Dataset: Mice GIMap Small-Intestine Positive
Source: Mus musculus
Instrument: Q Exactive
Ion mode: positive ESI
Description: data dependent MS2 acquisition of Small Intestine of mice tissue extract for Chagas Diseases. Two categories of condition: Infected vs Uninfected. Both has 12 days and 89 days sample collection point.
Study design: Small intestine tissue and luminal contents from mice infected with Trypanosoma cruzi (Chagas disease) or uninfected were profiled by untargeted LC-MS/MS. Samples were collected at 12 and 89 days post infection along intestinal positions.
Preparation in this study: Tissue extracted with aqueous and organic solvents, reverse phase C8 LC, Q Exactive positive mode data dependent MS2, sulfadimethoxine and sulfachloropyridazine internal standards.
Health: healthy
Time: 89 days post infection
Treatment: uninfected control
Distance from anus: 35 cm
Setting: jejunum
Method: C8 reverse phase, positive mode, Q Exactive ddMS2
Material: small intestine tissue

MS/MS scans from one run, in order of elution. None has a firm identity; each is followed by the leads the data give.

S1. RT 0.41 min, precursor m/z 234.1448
60.0447 392 C2H6NO+ loss of C7H14N2O3
70.0652 145 C4H8N+ loss of C5H12N2O4
84.0808 999 C5H10N+ loss of C4H10N2O4
86.0964 163 C5H12N+ loss of C4H8N2O4
87.0997 129
129.1022 412 C6H13N2O+ loss of C3H7NO3
130.0500 105 C5H8NO3+ loss of C4H12N2O
130.0863 266 C6H12NO2+ loss of C3H8N2O2
147.1128 193 C6H15N2O2+ loss of C3H5NO2
234.1450 443 C9H20N3O4+ precursor
Annotation: Likely Seryl-lysine, NCCCCC(NC(=O)C(N)CO)C(=O)O or a close isomer (C9H19N3O4, [M+H]+).
Structure candidates for C9H19N3O4 [M+H]+, most likely first: Seryl-lysine, NCCCCC(NC(=O)C(N)CO)C(=O)O (75%); not listed (25%)

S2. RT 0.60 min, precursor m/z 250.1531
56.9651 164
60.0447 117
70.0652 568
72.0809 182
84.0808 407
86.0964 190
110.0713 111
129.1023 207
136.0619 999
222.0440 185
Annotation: Low-mass fragments fit 129.1023 C6H13N2O+, 110.0713 C5H8N3+, 86.0964 C5H12N+, 84.0808 C5H10N+, 72.0809 C4H10N+, 70.0652 C4H8N+, 60.0447 C2H6NO+.

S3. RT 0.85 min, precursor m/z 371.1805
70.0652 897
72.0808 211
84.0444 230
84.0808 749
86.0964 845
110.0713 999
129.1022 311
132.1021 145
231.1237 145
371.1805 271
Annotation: Low-mass fragments fit 132.1021 C6H14NO2+, 129.1022 C6H13N2O+, 110.0713 C5H8N3+, 86.0964 C5H12N+, 84.0808 C5H10N+, 84.0444 C4H6NO+, 72.0808 C4H10N+, 70.0652 C4H8N+.

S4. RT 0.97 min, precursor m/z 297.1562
69.0700 275 C5H9+
70.0652 999 C4H8N+
81.0699 199 C6H9+
84.0445 280 C4H6NO+
84.0808 766 C5H10N+
86.0965 246 C5H12N+
95.0856 191 C7H11+
120.0807 196 C8H10N+ loss of C5H11N3O4
129.1022 310 C6H13N2O+ loss of C7H8N2O3
136.0759 389 C8H10NO+ loss of C5H11N3O3
Annotation: Ion formula probably C13H21N4O4+. The call may need more than this one scan.

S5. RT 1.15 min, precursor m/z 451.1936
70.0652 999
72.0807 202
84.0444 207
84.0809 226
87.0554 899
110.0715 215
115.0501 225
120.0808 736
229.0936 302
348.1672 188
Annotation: Ranked ion formulas (unconfirmed): C19H27N6O7+ (score 0.70, explains 100%). The first would be C19H26N6O7 as [M+H]+. Assuming C19H27N6O7+: fragment formulas: 348.1672 C16H22N5O4+, 229.0936 C8H13N4O4+, 120.0808 C8H10N+, 115.0501 C4H7N2O2+, 110.0715 C5H8N3+, 87.0554 C3H7N2O+, 84.0809 C5H10N+, 84.0444 C4H6NO+, 72.0807 C4H10N+, 70.0652 C4H8N+.

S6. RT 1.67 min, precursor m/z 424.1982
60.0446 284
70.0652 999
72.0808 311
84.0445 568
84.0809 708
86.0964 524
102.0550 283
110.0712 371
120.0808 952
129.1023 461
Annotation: Ranked ion formulas (unconfirmed): C22H26N5O4+ (score 0.26, explains 100%). Low-mass fragments fit 129.1023 C6H13N2O+, 120.0808 C8H10N+, 110.0712 C5H8N3+, 102.0550 C4H8NO2+, 86.0964 C5H12N+, 84.0809 C5H10N+, 84.0445 C4H6NO+, 72.0808 C4H10N+, 70.0652 C4H8N+, 60.0446 C2H6NO+.

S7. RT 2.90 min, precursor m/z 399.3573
57.0702 43 C4H9+
67.0543 32
71.0856 27
84.0808 999 C5H10N+
85.0284 115 C4H5O2+
95.0855 25
129.1022 235 C6H13N2O+
144.1019 259 C7H14NO2+
161.1284 63 C7H17N2O2+
399.3603 551 C23H47N2O3+ precursor
Annotation: [M+H]+ of C23H46N2O3; a weak lead is methyl (2S)-6-amino-2-(hexadecanoylamino)hexanoate, CCCCCCCCCCCCCCCC(=O)NC(CCCCN)C(=O)OC or something close to it.
Structure candidates for C23H46N2O3 [M+H]+, most likely first: methyl (2S)-6-amino-2-(hexadecanoylamino)hexanoate, CCCCCCCCCCCCCCCC(=O)NC(CCCCN)C(=O)OC (68%); not listed (32%)

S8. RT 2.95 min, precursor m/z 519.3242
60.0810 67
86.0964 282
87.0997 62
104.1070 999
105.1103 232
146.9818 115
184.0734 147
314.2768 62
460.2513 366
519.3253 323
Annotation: A weak lead: LPC 16:0, C24H50NO7P, [M+Na]+. What was isolated is the M+1 isotope of that ion.

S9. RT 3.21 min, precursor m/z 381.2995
67.0544 845 C5H7+
79.0543 390 C6H7+
81.0699 999 C6H9+
93.0699 622 C7H9+
95.0856 891 C7H11+
107.0855 417 C8H11+
109.1012 393 C8H13+
121.1012 359 C9H13+
289.2526 890 C20H33O+ loss of C3H8O3
381.2982 468 C23H41O4+ precursor
Annotation: Ion C23H41O4+, likely [M+H]+ of C23H40O4; structure open.

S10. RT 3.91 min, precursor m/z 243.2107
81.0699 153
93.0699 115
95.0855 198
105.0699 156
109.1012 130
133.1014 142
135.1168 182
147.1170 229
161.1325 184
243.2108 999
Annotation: Low-mass fragments fit 161.1325 C12H17+, 147.1170 C11H15+, 135.1168 C10H15+, 133.1014 C10H13+, 109.1012 C8H13+, 105.0699 C8H9+, 95.0855 C7H11+, 93.0699 C7H9+, 81.0699 C6H9+.

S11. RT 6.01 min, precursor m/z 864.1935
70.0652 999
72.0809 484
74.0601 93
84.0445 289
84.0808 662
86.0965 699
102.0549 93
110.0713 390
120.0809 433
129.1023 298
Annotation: Low-mass fragments fit 129.1023 C6H13N2O+, 120.0809 C8H10N+, 110.0713 C5H8N3+, 102.0549 C4H8NO2+, 86.0965 C5H12N+, 84.0808 C5H10N+, 84.0445 C4H6NO+, 74.0601 C3H8NO+, 72.0809 C4H10N+, 70.0652 C4H8N+.

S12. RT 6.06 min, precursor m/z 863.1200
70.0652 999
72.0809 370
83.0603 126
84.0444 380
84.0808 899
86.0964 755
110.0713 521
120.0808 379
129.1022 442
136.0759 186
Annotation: Low-mass fragments fit 136.0759 C8H10NO+, 129.1022 C6H13N2O+, 120.0808 C8H10N+, 110.0713 C5H8N3+, 86.0964 C5H12N+, 84.0808 C5H10N+, 84.0444 C4H6NO+, 83.0603 C4H7N2+, 72.0809 C4H10N+, 70.0652 C4H8N+.

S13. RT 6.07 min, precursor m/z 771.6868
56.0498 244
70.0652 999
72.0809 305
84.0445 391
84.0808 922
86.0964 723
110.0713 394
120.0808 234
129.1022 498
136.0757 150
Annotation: Low-mass fragments fit 136.0757 C8H10NO+, 129.1022 C6H13N2O+, 120.0808 C8H10N+, 110.0713 C5H8N3+, 86.0964 C5H12N+, 84.0808 C5H10N+, 84.0445 C4H6NO+, 72.0809 C4H10N+, 70.0652 C4H8N+, 56.0498 C3H6N+.

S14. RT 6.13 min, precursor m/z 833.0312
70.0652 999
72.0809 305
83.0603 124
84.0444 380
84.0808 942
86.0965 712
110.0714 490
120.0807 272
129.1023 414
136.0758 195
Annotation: Low-mass fragments fit 136.0758 C8H10NO+, 129.1023 C6H13N2O+, 120.0807 C8H10N+, 110.0714 C5H8N3+, 86.0965 C5H12N+, 84.0808 C5H10N+, 84.0444 C4H6NO+, 83.0603 C4H7N2+, 72.0809 C4H10N+, 70.0652 C4H8N+.

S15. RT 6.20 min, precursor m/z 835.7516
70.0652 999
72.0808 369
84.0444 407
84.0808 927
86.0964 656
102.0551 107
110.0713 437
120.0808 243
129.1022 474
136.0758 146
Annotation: Low-mass fragments fit 136.0758 C8H10NO+, 129.1022 C6H13N2O+, 120.0808 C8H10N+, 110.0713 C5H8N3+, 102.0551 C4H8NO2+, 86.0964 C5H12N+, 84.0808 C5H10N+, 84.0444 C4H6NO+, 72.0808 C4H10N+, 70.0652 C4H8N+.

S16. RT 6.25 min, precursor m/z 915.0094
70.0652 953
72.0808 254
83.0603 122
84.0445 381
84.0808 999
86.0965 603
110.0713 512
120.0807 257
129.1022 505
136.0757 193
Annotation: Low-mass fragments fit 136.0757 C8H10NO+, 129.1022 C6H13N2O+, 120.0807 C8H10N+, 110.0713 C5H8N3+, 86.0965 C5H12N+, 84.0808 C5H10N+, 84.0445 C4H6NO+, 83.0603 C4H7N2+, 72.0808 C4H10N+, 70.0652 C4H8N+.
